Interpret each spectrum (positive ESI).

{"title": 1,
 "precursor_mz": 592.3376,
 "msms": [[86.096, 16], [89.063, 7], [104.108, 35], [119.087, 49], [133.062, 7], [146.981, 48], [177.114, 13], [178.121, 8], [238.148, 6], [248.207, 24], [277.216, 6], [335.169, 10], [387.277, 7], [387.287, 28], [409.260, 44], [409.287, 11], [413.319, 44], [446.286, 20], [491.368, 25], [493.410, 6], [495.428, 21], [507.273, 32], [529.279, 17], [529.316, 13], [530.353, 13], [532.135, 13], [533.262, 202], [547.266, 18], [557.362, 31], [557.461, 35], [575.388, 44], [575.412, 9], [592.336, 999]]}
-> Neutral losses: C3H9N to 533.262. A weak lead: LPC 22:5, C30H52NO7P, [M+Na]+. RT 87 s.

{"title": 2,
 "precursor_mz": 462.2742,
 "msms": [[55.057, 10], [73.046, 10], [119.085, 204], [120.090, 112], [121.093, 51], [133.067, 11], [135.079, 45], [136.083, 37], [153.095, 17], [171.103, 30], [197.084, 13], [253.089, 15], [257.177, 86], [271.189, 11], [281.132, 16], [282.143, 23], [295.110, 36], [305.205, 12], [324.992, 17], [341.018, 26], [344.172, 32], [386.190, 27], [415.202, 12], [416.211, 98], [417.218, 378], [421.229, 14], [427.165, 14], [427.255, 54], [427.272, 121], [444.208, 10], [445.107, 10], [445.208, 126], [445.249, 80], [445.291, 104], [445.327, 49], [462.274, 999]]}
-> Neutral losses: NH3 to 445.249, C2H7N to 417.218. Best ion formula, uncertain: C28H36N3O3+. RT 40 s.

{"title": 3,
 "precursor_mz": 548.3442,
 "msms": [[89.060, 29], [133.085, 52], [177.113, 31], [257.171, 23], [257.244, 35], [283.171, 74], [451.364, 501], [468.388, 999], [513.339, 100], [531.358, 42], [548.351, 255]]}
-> Neutral losses: SO3 to 468.388. Fragment formulas: 451.364 C24H51O7+, 283.171 C16H27O2S+, 133.085 C6H13O3+. Best ion formula, uncertain: C24H54NO10S+. RT 61 s.

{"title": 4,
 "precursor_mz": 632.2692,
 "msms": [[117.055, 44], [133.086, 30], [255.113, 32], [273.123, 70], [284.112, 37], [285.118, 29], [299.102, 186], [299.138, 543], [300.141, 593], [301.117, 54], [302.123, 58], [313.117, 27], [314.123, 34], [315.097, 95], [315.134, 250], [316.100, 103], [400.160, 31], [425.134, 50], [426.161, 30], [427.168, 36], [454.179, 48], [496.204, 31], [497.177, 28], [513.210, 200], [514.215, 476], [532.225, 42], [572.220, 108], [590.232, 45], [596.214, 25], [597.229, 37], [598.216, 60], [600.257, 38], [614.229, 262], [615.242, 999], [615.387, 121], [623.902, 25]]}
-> Neutral losses: NH3 to 615.242. Ranked ion formulas (unconfirmed): C35H40FN3O5P+ (93% of fragment height). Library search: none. RT 21 s.

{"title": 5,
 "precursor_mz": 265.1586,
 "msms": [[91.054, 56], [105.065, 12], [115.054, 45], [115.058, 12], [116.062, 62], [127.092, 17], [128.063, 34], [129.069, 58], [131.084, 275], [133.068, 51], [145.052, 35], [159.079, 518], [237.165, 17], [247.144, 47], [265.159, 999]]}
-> By mass alone: 129.069 C10H9+, 115.054 C9H7+, 91.054 C7H7+. No confident formula. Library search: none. RT 83 s.

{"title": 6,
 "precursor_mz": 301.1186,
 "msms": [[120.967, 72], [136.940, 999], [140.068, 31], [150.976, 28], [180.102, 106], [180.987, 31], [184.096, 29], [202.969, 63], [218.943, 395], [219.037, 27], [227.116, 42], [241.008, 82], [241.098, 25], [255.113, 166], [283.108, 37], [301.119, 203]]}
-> Neutral losses: CH2O2 to 255.113. Best ion formula, uncertain: C16H17N2O4+. Possibly formed in the source. Some main peaks are unassigned, so the spectrum may be mixed. RT 22 s.

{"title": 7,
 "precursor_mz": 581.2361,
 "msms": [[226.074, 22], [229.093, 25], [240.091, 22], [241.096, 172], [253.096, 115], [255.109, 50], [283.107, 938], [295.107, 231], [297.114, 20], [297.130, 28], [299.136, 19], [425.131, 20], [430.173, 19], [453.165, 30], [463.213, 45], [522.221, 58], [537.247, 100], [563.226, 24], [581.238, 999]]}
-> Neutral losses: CO2 to 537.247. Best ion formula, uncertain: C33H33N4O6+. RT 31 s.

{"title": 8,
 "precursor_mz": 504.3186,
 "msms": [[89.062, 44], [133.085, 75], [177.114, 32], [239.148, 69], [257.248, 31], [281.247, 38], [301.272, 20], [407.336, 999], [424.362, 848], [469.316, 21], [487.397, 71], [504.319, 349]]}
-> Neutral losses: SO3 to 424.362. Ranked ion formulas (unconfirmed): C26H50NO4S2+ (80% of fragment height). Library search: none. RT 59 s.

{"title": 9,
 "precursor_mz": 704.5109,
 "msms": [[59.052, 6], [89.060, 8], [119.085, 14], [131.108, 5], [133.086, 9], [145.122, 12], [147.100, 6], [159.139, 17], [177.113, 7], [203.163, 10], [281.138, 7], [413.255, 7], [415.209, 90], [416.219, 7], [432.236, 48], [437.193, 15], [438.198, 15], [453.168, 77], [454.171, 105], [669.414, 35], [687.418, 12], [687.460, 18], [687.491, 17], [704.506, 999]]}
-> By mass alone: 159.139 C9H19O2+, 89.060 C4H9O2+. No confident formula. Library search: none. RT 35 s.

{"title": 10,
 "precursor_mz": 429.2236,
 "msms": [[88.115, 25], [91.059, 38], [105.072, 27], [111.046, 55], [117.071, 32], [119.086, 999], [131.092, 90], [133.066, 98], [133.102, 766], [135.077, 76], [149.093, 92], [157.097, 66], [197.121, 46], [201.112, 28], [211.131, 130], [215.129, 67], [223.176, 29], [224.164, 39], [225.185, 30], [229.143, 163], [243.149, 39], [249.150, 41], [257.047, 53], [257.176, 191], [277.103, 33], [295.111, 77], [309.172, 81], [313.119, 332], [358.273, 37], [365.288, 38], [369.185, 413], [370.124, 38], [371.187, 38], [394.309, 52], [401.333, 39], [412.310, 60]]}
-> By mass alone: 133.102 C10H13+, 119.086 C9H11+. No confident formula. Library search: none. RT 45 s.

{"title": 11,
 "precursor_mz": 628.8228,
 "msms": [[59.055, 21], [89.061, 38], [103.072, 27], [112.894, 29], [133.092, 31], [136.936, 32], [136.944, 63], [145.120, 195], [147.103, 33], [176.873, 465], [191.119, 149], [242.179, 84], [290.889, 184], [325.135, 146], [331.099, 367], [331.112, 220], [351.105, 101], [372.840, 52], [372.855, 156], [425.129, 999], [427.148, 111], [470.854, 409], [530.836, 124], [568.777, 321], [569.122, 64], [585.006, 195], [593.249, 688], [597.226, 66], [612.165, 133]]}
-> Likely inorganic or metal-containing ion. This scan alone may not settle the call. RT 29 s.

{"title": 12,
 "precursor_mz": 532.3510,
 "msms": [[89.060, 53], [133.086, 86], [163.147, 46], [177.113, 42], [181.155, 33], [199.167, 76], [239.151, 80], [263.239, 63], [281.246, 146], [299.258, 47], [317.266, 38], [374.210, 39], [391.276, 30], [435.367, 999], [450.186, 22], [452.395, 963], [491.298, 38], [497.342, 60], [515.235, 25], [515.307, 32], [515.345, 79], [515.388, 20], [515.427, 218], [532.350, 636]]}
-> Neutral losses: SO3 to 452.395. [M+NH4]+ of C24H50O9S; a weak lead is CCCCCCCCCCCCCCOCCOCCOCCOCCOCCOS(=O)(=O)O or something close to it. RT 90 s.

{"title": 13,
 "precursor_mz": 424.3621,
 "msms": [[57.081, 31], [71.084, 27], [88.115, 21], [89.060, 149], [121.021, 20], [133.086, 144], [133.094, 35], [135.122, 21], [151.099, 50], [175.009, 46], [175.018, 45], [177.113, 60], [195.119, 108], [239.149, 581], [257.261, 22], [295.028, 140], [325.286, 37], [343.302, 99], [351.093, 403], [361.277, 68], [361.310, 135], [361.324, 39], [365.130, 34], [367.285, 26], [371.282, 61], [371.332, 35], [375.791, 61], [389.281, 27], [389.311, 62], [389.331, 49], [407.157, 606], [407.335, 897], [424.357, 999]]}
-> Neutral losses: NH3 to 407.335. [M+NH4]+ of C22H46O6; probably Laureth-5, CCCCCCCCCCCCOCCOCCOCCOCCOCCO or a near isomer. Class: Organooxygen compounds. RT 58 s.
Chance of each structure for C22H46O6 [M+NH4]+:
- Laureth-5, CCCCCCCCCCCCOCCOCCOCCOCCOCCO, p=77%
- not listed, p=23%

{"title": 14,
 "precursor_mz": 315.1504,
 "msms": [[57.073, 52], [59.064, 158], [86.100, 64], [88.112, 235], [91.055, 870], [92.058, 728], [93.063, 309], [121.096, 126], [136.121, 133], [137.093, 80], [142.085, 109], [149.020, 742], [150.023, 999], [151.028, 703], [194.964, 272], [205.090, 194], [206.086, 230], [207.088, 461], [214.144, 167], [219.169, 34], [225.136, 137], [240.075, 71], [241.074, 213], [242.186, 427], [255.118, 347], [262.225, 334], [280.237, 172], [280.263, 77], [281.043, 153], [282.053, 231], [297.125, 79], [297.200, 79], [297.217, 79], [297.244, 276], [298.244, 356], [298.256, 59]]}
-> By mass alone: 91.055 C7H7+, 88.112 C5H14N+. No confident formula. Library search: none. RT 63 s.

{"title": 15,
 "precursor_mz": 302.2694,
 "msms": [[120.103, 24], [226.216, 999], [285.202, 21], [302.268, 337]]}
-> Best ion formula, uncertain: C17H36NO3+. RT 63 s.

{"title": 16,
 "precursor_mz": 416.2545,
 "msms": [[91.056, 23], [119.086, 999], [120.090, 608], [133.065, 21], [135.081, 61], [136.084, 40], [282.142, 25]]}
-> By mass alone: 135.081 C9H11O+, 119.086 C9H11+. No confident formula. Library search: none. RT 37 s.

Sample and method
Source: Homo sapiens
Method: positive mode
Material: postmortem serum
Clinical group: control (non-SIDS death)
Title: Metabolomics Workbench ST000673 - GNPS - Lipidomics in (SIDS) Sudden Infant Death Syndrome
